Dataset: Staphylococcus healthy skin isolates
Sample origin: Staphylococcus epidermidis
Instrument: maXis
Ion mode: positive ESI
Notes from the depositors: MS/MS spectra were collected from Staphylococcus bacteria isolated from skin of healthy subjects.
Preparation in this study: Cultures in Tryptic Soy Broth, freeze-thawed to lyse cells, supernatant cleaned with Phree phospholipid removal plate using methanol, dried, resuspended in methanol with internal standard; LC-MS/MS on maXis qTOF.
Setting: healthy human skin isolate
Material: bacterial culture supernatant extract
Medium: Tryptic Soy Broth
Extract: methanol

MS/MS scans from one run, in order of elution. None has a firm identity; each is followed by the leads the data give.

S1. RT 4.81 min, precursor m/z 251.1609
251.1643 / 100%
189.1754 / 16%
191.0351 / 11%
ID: Tentative composition C15H23O3+. A better scan would help confirm this.

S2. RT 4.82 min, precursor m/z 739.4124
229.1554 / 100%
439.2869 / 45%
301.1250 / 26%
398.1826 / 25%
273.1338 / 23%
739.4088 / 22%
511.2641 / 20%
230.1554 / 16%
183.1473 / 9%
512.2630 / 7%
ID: Ion C37H55N8O8+, likely [M+H]+ of C37H54N8O8; structure open.
Fragment ions: 739.4088 C37H55N8O8+ (precursor) | 230.1554 C15H20NO+ | 229.1554 C11H21N2O3+

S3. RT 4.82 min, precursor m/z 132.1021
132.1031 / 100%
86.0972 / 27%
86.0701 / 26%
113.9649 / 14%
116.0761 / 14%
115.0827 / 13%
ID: Ion C6H14NO2+, likely [M+H]+ of C6H13NO2; structure open.

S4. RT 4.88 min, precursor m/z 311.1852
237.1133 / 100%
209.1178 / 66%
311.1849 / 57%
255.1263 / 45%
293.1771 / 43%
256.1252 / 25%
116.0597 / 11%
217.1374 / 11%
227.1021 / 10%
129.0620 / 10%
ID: Tentative composition C17H27O5+. A better scan would help confirm this.
Fragment ions: 311.1849 C17H27O5+ (precursor) | 293.1771 C17H25O4+ | 237.1133 C13H17O4+ | 209.1178 C12H17O3+

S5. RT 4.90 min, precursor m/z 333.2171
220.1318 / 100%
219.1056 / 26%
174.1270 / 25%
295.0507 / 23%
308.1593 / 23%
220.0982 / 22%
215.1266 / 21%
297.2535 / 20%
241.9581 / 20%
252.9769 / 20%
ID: Ion formula C19H29N2O3+; adduct and structure open. A better scan would help confirm this.

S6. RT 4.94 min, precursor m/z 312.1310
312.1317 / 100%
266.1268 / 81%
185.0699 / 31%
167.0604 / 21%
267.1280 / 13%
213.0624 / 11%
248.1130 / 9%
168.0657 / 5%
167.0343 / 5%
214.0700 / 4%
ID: [M+H]+ of C17H17N3O3; best candidate, uncertain: CC(C)C(NC(=O)c1cc2c(cn1)[nH]c1ccccc12)C(=O)O.
Fragment ions: 312.1317 C17H18N3O3+ (precursor) | 266.1268 C16H16N3O+ | 185.0699 C11H9N2O+ | 167.0604 C11H7N2+
Possible structures for C17H17N3O3 [M+H]+ (probability): CC(C)C(NC(=O)c1cc2c(cn1)[nH]c1ccccc12)C(=O)O 54% | CC(C)C(NC(=O)c1nccc2c1[nH]c1ccccc12)C(=O)O (in silico) 5% | something else 41%

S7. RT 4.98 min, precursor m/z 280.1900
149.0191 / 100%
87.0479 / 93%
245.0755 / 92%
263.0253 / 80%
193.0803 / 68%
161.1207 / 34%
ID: Tentative composition C14H27NNaO3+. This ion alone may not settle the call.

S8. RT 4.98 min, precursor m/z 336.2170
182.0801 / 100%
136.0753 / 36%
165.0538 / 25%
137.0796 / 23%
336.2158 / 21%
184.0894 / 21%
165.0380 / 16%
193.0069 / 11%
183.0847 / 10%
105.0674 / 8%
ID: [M+H]+ of C19H29NO4; best candidate, uncertain: C10:0 N-Acyl Tyrosine, CCCCCCCCCC(=O)NC(Cc1ccc(O)cc1)C(=O)O. Class: Carboxylic acids and derivatives.
Fragment ions: 336.2158 C19H30NO4+ (precursor) | 182.0801 C9H12NO3+ | 165.0538 C9H9O3+ | 137.0796 C5H13O4+ | 136.0753 C8H10NO+
Possible structures for C19H29NO4 [M+H]+ (probability): C10:0 N-Acyl Tyrosine, CCCCCCCCCC(=O)NC(Cc1ccc(O)cc1)C(=O)O 60% | something else 40%

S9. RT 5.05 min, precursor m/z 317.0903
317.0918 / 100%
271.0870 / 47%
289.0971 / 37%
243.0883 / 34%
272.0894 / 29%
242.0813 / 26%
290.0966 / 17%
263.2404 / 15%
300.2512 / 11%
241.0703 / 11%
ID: Ion formula C19H13N2O3+; adduct and structure open. A better scan would help confirm this.

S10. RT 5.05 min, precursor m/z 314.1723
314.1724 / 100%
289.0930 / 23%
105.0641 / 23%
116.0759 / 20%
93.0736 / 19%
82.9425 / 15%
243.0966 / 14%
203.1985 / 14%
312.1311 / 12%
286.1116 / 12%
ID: Ion formula C17H25NNaO3+; adduct and structure open. This ion alone may not settle the call.

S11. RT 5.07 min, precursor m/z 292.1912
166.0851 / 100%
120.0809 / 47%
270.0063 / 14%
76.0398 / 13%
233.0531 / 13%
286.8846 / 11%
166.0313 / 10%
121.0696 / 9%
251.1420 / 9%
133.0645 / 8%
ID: Ion C17H26NO3+, likely [M+H]+ of C17H25NO3; structure open. A better scan would help confirm this.
Fragment ions: 166.0851 C9H12NO2+ | 133.0645 C9H9O+ | 120.0809 C8H10N+ | 76.0398 C2H6NO2+
Possible structures for C17H25NO3 [M+H]+ (probability): Phe-C8:0, CCCCCCCC(=O)NC(Cc1ccccc1)C(=O)O 23% | CC(C)CCCCC(=O)NC(Cc1ccccc1)C(=O)O (in silico) 5% | CCC(C)CCCC(=O)NC(Cc1ccccc1)C(=O)O (in silico) 3% | something else 69%

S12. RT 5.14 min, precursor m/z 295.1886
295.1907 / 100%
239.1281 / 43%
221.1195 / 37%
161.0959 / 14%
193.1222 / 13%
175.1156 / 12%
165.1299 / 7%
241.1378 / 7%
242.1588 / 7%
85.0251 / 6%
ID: Ion C17H27O4+, likely [M+H]+ of C17H26O4; structure open.

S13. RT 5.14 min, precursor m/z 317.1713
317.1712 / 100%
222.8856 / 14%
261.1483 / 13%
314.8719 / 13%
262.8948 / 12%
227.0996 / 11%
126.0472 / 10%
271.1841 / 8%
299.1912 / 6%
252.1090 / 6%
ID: Tentative composition C17H26NaO4+. This ion alone may not settle the call.

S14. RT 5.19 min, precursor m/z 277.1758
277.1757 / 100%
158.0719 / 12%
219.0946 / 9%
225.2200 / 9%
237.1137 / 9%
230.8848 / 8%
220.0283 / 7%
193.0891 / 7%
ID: Tentative composition C15H26NaO3+. This ion alone may not settle the call.

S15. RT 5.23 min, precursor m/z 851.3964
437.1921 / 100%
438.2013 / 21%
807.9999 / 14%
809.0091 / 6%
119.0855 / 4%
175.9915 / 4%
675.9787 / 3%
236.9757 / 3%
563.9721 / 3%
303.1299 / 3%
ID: Tentative composition C48H60NaO12+.
Fragment ions: 119.0855 C9H11+

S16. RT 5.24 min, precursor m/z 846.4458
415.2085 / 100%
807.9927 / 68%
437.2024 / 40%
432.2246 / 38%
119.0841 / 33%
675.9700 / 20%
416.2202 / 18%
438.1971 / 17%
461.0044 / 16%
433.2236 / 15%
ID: Tentative composition C48H64NO12+. This ion alone may not settle the call.
Fragment ions: 438.1971 C18H32NO11+ | 437.2024 C19H33O11+ | 432.2246 C20H34NO9+ | 416.2202 C27H30NO3+ | 119.0841 C9H11+

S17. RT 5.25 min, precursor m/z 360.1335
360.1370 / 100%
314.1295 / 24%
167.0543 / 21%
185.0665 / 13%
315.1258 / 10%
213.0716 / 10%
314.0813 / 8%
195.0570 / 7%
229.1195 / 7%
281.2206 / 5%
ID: Ion formula C21H18N3O3+; adduct and structure open. A better scan would help confirm this.

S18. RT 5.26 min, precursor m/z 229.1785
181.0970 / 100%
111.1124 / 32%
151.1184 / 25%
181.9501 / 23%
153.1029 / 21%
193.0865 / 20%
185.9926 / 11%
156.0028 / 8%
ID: Tentative composition C13H25O3+. A better scan would help confirm this. Much of the strong signal is not assigned to this ion.

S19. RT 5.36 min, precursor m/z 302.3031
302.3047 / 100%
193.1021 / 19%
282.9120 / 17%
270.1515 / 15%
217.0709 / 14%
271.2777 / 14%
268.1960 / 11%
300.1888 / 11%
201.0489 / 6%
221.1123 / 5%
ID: Tentative composition C18H40NO2+. A better scan would help confirm this.

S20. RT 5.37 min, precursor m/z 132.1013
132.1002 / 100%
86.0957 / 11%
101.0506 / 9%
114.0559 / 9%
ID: Ion C6H14NO2+, likely [M+H]+ of C6H13NO2; structure open.

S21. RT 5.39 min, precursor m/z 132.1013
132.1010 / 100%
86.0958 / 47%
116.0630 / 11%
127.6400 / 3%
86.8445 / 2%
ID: Ion C6H14NO2+, likely [M+H]+ of C6H13NO2; structure open. A better scan would help confirm this.
Fragment ions: 132.1010 C6H14NO2+ (precursor) | 86.0958 C5H12N+
Possible structures for C6H13NO2 [M+H]+ (probability): Leucine, CC(C)CC(N)C(=O)O 19% | Isoleucine, CCC(C)C(N)C(=O)O 3% | N-ethyl-2-hydroxy-N-methylpropanamide, CCN(C)C(=O)C(C)O 3% | something else 75%

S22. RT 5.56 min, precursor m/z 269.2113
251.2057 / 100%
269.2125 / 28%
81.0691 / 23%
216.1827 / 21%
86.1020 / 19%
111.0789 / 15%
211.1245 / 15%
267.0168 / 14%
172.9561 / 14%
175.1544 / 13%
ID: Tentative composition C16H29O3+. A better scan would help confirm this. Much of the strong signal is not assigned to this ion.

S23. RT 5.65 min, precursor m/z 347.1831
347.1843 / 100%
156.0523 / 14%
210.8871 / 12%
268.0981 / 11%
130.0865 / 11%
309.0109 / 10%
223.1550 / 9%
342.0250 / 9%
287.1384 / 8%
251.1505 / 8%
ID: Ion formula C18H28NaO5+; adduct and structure open. This ion alone may not settle the call.

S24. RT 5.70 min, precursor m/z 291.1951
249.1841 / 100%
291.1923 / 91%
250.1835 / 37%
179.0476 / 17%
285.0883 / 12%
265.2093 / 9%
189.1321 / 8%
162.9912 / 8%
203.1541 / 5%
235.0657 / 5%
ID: Ion formula C18H27O3+; adduct and structure open. A better scan would help confirm this.
Fragment ions: 291.1923 C18H27O3+ (precursor) | 249.1841 C16H25O2+
Possible structures for C18H26O3 [M+H]+ (probability): Octinoxate, CCCCC(CC)COC(=O)C=Cc1ccc(OC)cc1 13% | something else 87%

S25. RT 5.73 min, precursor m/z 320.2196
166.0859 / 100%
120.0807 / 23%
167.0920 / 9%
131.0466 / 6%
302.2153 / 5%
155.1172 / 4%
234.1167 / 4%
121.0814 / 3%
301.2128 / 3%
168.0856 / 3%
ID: Likely Phe-C10:0, CCCCCCCCCC(=O)NC(Cc1ccccc1)C(=O)O (C19H29NO3, [M+H]+). Class: Carboxylic acids and derivatives.
Fragment ions: 166.0859 C9H12NO2+ | 120.0807 C8H10N+ phenylalanine immonium
Possible structures for C19H29NO3 [M+H]+ (probability): Phe-C10:0, CCCCCCCCCC(=O)NC(Cc1ccccc1)C(=O)O 75% | something else 25%

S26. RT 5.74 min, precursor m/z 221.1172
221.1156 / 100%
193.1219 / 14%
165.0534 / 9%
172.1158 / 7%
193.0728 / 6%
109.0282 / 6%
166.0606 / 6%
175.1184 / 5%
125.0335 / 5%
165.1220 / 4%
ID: Tentative composition C13H17O3+.
Fragment ions: 221.1156 C13H17O3+ (precursor) | 193.1219 C12H17O2+ | 165.0534 C9H9O3+ | 109.0282 C6H5O2+
Possible structures for C13H16O3 [M+H]+ (probability): 7-ethoxy-2,2-dimethyl-3H-1-benzofuran-5-carbaldehyde, CCOc1cc(C=O)cc2c1OC(C)(C)C2 10% | 2,2,3,3-tetramethyl-1,4-benzodioxine-6-carbaldehyde, CC1(C)Oc2ccc(C=O)cc2OC1(C)C 3% | something else 87%

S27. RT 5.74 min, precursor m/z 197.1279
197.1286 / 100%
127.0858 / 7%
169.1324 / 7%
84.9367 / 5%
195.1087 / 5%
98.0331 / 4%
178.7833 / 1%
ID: Tentative composition C10H17N2O2+.

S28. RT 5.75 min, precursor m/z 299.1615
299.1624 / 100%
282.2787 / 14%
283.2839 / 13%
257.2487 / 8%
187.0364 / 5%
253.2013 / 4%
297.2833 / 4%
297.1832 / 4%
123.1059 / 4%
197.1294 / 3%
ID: Tentative composition C17H24NaO3+. This ion alone may not settle the call.

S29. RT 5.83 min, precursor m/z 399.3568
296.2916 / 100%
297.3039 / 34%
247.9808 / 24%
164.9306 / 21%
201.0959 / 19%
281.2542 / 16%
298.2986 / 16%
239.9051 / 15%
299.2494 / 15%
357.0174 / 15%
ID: Tentatively pendecamaine, CCCCCCCCCCCCCCCC(=O)NCCC[N+](C)(C)CC(=O)[O-] or a related isomer (C23H46N2O3, [M+H]+).

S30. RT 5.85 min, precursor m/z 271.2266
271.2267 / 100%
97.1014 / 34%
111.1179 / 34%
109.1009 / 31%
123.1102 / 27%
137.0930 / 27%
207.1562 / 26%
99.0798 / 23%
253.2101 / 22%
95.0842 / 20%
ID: Tentative composition C16H31O3+. A better scan would help confirm this.

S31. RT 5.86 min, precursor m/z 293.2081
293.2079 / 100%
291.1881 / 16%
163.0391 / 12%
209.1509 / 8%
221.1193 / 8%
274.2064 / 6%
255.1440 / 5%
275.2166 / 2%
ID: Tentative composition C18H29O3+. A better scan would help confirm this.

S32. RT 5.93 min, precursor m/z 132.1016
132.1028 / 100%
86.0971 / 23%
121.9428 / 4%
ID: Ion C6H14NO2+, likely [M+H]+ of C6H13NO2; structure open. A better scan would help confirm this.
Fragment ions: 132.1028 C6H14NO2+ (precursor) | 86.0971 C5H12N+
Possible structures for C6H13NO2 [M+H]+ (probability): Isoleucine, CCC(C)C(N)C(=O)O 27% | Leucine, CC(C)CC(N)C(=O)O 4% | something else 69%

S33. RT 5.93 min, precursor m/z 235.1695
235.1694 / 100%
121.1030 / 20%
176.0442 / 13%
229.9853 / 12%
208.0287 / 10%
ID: Tentative composition C15H23O2+. A better scan would help confirm this.

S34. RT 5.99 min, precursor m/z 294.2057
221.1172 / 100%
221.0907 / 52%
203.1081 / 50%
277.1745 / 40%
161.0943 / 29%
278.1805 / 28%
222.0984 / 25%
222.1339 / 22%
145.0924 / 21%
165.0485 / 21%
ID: Ion formula C17H28NO3+; adduct and structure open.
